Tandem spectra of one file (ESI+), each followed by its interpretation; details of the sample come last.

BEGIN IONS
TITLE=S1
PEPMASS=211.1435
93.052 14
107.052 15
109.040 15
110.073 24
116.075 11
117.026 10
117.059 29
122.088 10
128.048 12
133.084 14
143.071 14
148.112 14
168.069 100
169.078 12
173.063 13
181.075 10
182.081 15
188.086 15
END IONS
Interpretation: By mass alone: 148.112 C10H14N+. It comes off at 2.3 min.

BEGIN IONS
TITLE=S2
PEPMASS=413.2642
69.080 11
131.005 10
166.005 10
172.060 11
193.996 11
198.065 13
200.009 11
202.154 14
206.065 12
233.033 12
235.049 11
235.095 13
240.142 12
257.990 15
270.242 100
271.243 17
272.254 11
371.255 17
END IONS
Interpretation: Tentative formulas, best first: C21H37N2O6+ (score 0.10, explains 59%). It comes off at 5.1 min.

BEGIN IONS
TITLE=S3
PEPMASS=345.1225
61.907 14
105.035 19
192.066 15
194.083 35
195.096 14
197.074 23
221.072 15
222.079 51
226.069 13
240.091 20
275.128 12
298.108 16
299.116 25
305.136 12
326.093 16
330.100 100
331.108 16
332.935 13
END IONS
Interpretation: Precursor loses CH2O2 to 299.116. Ion C21H17N2O3+, likely [M+H]+ of C21H16N2O3; structure open. This scan alone may not settle the call. (p = 0.74). It comes off at 6.4 min.

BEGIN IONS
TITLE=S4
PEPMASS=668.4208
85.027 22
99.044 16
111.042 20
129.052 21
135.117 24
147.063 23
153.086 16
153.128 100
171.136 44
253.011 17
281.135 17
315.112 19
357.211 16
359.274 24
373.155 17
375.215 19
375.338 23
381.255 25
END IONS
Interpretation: Ion C32H62NO13+, likely [M+NH4]+ of C32H58O13; structure open. It comes off at 6.9 min.

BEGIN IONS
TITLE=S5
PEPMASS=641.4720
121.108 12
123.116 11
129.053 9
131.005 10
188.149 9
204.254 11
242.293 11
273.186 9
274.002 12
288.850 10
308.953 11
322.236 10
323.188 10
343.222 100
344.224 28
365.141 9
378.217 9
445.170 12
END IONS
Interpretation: Ion formula probably C38H66NaO6+. It comes off at 7.2 min.

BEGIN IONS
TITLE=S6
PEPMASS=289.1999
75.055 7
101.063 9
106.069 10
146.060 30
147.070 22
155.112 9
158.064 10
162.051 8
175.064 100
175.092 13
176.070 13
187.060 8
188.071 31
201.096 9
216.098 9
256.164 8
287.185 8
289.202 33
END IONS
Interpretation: Ion formula probably C18H26NO2+. What was isolated is the M+1 isotope of that ion. It comes off at 9.1 min.

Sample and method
Species named by the depositors: Homo sapiens
Acquired on: maXis
Preparation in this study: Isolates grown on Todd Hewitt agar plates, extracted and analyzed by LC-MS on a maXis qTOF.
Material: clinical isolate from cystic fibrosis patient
Medium: Todd Hewitt agar
Study: CF Strains Todd Hewitt Agar
